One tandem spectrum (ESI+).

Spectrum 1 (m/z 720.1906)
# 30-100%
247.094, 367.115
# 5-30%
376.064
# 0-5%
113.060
Formula: undetermined. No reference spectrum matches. Observed at 5.1 min.

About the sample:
Sample origin: Homo sapiens
Instrument: Q Exactive
Study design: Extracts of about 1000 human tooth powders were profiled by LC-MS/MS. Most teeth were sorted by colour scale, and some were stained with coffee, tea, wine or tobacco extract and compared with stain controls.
Material: tooth powder
Extract: methanol-water (1:1)
Clinical group: no disease reported
Method: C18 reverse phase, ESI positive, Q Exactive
Data set: phase2 1000 teeth
